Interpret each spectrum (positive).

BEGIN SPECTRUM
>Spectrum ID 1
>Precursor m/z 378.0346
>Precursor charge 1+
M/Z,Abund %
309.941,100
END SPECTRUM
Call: Reads as inorganic or metal-containing ion. This scan alone may not settle the call. Retention time: 9.0 min. Collision energy 35.

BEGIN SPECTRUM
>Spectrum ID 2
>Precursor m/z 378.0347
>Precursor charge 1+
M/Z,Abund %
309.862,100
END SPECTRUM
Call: Reads as inorganic or metal-containing ion. This scan alone may not settle the call. Retention time: 9.1 min. Collision energy 35.

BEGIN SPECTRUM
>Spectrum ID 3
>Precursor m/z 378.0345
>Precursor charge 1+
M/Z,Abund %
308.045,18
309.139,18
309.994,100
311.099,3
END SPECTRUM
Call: Reads as inorganic or metal-containing ion. This scan alone may not settle the call. Retention time: 9.2 min. Collision energy 35.

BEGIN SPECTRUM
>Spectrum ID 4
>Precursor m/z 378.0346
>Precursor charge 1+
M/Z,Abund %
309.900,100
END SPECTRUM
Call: Reads as inorganic or metal-containing ion. This scan alone may not settle the call. Retention time: 9.3 min. Collision energy 35.

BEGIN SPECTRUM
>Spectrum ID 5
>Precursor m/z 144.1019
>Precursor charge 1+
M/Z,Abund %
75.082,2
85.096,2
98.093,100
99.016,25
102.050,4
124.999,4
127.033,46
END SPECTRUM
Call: Ion formula probably C7H14NO2+. Retention time: 9.3 min. Collision energy 35.

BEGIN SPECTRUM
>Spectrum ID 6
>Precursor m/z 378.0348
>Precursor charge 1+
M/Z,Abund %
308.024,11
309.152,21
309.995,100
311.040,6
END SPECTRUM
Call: Reads as inorganic or metal-containing ion. This scan alone may not settle the call. Retention time: 10.0 min. Collision energy 35.

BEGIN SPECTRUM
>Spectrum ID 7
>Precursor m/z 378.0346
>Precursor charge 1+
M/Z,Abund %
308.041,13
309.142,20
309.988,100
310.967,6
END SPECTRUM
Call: Reads as inorganic or metal-containing ion. This scan alone may not settle the call. Retention time: 10.5 min. Collision energy 35.

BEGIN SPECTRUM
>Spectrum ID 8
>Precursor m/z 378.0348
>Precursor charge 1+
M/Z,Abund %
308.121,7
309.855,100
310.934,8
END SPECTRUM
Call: Reads as inorganic or metal-containing ion. This scan alone may not settle the call. Retention time: 10.7 min. Collision energy 35.

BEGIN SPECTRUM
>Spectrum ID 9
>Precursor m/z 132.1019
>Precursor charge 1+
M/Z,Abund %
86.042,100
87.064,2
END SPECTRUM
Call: The ion is C6H14NO2+. Much of the strong signal is not assigned to this ion. Retention time: 11.5 min. Collision energy 35.

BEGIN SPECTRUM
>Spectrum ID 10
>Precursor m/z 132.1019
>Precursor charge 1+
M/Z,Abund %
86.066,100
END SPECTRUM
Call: The ion is C6H14NO2+. This scan alone may not settle the call. Much of the strong signal is not assigned to this ion. Retention time: 11.5 min. Collision energy 35.

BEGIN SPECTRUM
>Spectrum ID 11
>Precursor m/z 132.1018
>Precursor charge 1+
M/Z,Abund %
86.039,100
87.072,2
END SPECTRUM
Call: Ion formula probably C6H14NO2+. This scan alone may not settle the call. Much of the strong signal is not assigned to this ion. Retention time: 11.6 min. Collision energy 35.

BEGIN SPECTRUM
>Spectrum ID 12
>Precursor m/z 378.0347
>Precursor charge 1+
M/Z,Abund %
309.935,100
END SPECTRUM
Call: Reads as inorganic or metal-containing ion. This scan alone may not settle the call. Retention time: 11.6 min. Collision energy 35.

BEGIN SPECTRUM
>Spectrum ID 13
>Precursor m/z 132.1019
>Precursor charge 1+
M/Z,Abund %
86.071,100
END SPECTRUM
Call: The ion is C6H14NO2+. This scan alone may not settle the call. Much of the strong signal is not assigned to this ion. Retention time: 11.6 min. Collision energy 35.

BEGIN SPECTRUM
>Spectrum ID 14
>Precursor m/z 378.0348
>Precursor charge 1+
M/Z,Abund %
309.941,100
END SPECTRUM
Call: Reads as inorganic or metal-containing ion. This scan alone may not settle the call. Retention time: 11.6 min. Collision energy 35.

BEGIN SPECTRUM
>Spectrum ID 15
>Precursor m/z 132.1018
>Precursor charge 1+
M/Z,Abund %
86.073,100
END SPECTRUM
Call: The ion is C6H14NO2+. Retention time: 11.6 min. Collision energy 35.

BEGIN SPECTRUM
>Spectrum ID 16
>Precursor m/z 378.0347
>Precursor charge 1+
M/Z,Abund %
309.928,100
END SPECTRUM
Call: Reads as inorganic or metal-containing ion. This scan alone may not settle the call. Retention time: 11.6 min. Collision energy 35.

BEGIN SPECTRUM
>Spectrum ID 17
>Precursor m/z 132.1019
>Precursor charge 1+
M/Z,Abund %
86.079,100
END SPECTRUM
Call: The ion is C6H14NO2+. This scan alone may not settle the call. Much of the strong signal is not assigned to this ion. Retention time: 11.7 min. Collision energy 35.

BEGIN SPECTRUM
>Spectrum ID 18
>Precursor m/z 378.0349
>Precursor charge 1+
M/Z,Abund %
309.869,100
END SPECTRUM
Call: Reads as inorganic or metal-containing ion. This scan alone may not settle the call. Retention time: 11.7 min. Collision energy 35.

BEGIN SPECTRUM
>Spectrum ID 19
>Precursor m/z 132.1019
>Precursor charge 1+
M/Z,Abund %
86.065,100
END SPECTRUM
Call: Ion formula probably C6H14NO2+. Much of the strong signal is not assigned to this ion. Retention time: 11.7 min. Collision energy 35.

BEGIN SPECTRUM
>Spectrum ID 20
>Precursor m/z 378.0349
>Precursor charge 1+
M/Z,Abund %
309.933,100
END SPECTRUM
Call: Reads as inorganic or metal-containing ion. This scan alone may not settle the call. Retention time: 11.7 min. Collision energy 35.

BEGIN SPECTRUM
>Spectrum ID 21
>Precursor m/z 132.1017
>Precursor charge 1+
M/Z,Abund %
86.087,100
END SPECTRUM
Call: The ion is C6H14NO2+. Much of the strong signal is not assigned to this ion. Retention time: 11.7 min. Collision energy 35.

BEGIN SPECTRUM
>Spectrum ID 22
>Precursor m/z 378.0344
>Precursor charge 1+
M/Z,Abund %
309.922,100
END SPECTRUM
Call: Reads as inorganic or metal-containing ion. This scan alone may not settle the call. Retention time: 11.7 min. Collision energy 35.

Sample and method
Listed for the study as a whole: Jatropha curcas, blank sample
MS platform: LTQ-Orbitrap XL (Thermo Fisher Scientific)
Run details: organism: Jatropha curcas; isolate: KDRI2022_SE15_JC0002; dev stage: stage 2
Study: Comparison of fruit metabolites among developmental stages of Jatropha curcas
